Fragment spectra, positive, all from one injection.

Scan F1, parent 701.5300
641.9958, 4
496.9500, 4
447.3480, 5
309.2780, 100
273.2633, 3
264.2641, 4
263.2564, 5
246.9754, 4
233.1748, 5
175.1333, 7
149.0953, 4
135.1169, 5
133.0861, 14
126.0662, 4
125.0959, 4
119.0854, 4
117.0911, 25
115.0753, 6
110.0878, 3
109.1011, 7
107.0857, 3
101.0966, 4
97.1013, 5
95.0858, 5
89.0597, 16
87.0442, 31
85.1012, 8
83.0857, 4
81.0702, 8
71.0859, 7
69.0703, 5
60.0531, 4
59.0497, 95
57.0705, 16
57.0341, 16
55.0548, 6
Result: By mass alone: 109.1011 C8H13+, 89.0597 C4H9O2+, 87.0442 C4H7O2+, 85.1012 C6H13+, 81.0702 C6H9+, 71.0859 C5H11+, 69.0703 C5H9+, 59.0497 C3H7O+, 57.0705 C4H9+, 57.0341 C3H5O+, 55.0548 C4H7+. Retention time: 359 s.

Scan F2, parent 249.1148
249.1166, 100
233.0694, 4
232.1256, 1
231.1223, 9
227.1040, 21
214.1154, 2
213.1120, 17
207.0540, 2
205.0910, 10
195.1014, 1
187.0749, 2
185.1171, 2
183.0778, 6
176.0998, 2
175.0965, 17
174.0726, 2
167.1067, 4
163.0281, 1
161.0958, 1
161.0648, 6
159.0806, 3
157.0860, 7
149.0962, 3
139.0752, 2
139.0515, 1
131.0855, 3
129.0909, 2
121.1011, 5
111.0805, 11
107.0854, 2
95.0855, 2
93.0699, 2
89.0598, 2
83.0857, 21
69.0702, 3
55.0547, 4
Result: By mass alone: 131.0855 C10H11+, 121.1011 C9H13+, 107.0854 C8H11+, 95.0855 C7H11+, 93.0699 C7H9+, 89.0598 C4H9O2+, 83.0857 C6H11+, 69.0702 C5H9+, 55.0547 C4H7+. Retention time: 118 s.

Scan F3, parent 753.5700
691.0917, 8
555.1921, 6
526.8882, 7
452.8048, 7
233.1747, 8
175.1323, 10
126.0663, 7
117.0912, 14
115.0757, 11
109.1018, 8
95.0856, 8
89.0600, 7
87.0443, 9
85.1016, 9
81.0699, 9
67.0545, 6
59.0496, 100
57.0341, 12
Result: By mass alone: 109.1018 C8H13+, 95.0856 C7H11+, 89.0600 C4H9O2+, 87.0443 C4H7O2+, 85.1016 C6H13+, 81.0699 C6H9+, 67.0545 C5H7+, 59.0496 C3H7O+, 57.0341 C3H5O+. Candidate ion formulas, none certain: C40H81O12+ 0.11; C47H77O7+ 0.10. Retention time: 367 s.

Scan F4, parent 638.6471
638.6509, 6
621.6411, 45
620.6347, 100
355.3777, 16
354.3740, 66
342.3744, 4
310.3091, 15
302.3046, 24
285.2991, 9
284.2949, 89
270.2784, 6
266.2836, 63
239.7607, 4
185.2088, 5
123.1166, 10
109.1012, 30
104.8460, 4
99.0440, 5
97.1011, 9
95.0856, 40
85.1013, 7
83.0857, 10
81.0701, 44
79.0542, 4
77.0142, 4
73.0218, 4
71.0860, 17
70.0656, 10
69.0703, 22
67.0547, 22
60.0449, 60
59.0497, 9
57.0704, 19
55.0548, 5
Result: Tentatively the lipid Cer 41:0;O2 (C41H83NO3, [M+H]+). Confidence 0.63. Retention time: 367 s.
Annotated peaks: m/z 55.0548 C4H7+ | m/z 57.0704 C4H9+ | m/z 59.0497 C3H7O+ | m/z 60.0449 C2H6NO+ | m/z 67.0547 C5H7+ | m/z 69.0703 C5H9+ | m/z 70.0656 C4H8N+ | m/z 71.0860 C5H11+ | m/z 81.0701 C6H9+ | m/z 83.0857 C6H11+ | m/z 85.1013 C6H13+ | m/z 95.0856 C7H11+ | m/z 97.1011 C7H13+ | m/z 99.0440 C5H7O2+ | m/z 109.1012 C8H13+ | m/z 123.1166 C9H15+ | m/z 266.2836 C18H36N+ | m/z 270.2784 C17H36NO+ | m/z 284.2949 C18H38NO+ | m/z 302.3046 C18H40NO2+ | m/z 310.3091 C20H40NO+ | m/z 342.3744 C22H48NO+ | m/z 354.3740 C23H48NO+ | m/z 620.6347 C41H82NO2+ loss of H2O | m/z 638.6509 precursor

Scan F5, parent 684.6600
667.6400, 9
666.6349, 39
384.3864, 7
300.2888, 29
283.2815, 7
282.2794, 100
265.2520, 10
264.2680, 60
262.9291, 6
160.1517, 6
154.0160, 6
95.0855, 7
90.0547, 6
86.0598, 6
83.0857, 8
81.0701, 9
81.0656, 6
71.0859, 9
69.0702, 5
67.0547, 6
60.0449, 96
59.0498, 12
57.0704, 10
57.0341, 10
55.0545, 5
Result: Candidate ion formulas, none certain: C46H86NO2+ 0.51. Under C46H86NO2+: fragment formulas: 384.3864 C24H50NO2+, 300.2888 C18H38NO2+, 282.2794 C18H36NO+, 265.2520 C18H33O+, 264.2680 C18H34N+, 95.0855 C7H11+, 83.0857 C6H11+, 81.0701 C6H9+, 71.0859 C5H11+, 69.0702 C5H9+, 67.0547 C5H7+, 59.0498 C3H7O+, 57.0704 C4H9+, 57.0341 C3H5O+, 55.0545 C4H7+. Retention time: 417 s.

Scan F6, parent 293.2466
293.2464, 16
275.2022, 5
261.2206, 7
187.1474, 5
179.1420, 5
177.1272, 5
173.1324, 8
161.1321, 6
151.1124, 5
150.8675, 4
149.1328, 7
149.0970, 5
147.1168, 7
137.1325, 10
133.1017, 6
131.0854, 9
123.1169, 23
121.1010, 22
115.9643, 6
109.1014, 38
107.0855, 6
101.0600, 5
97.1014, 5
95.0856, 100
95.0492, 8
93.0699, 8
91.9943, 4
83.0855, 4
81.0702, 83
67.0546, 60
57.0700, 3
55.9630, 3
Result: Tentatively the lipid FA 18:3 methyl ester (C19H32O2, [M+H]+). Confidence 0.53. Retention time: 364 s.
Annotated peaks: m/z 67.0546 C5H7+ | m/z 81.0702 C6H9+ | m/z 83.0855 C6H11+ | m/z 93.0699 C7H9+ | m/z 95.0492 C6H7O+ | m/z 95.0856 C7H11+ | m/z 97.1014 C7H13+ | m/z 101.0600 C5H9O2+ | m/z 107.0855 C8H11+ | m/z 109.1014 C8H13+ | m/z 121.1010 C9H13+ | m/z 123.1169 C9H15+ | m/z 131.0854 C10H11+ | m/z 133.1017 C10H13+ | m/z 137.1325 C10H17+ | m/z 147.1168 C11H15+ | m/z 149.0970 C10H13O+ | m/z 149.1328 C11H17+ | m/z 151.1124 C10H15O+ | m/z 161.1321 C12H17+ | m/z 177.1272 C12H17O+ | m/z 179.1420 C12H19O+ | m/z 261.2206 C18H29O+ loss of CH4O | m/z 293.2464 precursor

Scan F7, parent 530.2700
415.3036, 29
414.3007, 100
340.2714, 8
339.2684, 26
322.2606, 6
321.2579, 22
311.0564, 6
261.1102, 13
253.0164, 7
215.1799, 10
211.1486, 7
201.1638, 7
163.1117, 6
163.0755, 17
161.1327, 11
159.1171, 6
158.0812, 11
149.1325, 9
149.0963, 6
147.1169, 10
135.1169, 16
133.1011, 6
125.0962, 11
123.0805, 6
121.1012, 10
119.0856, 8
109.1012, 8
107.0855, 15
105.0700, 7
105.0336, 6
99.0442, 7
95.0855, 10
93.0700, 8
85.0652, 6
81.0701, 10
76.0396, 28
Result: By mass alone: 161.1327 C12H17+, 159.1171 C12H15+, 149.1325 C11H17+, 147.1169 C11H15+, 135.1169 C10H15+, 133.1011 C10H13+, 121.1012 C9H13+, 119.0856 C9H11+, 109.1012 C8H13+, 107.0855 C8H11+, 105.0700 C8H9+, 95.0855 C7H11+, 93.0700 C7H9+, 81.0701 C6H9+, 76.0396 C2H6NO2+. Retention time: 180 s.

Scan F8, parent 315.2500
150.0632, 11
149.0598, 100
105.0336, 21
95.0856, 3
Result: Composition C18H35O4+; not identified further. Retention time: 229 s.

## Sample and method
Organism: Homo sapiens
Acquired on: Q Exactive
Extract: ethanol-water (9:1)
Material: feces
Method: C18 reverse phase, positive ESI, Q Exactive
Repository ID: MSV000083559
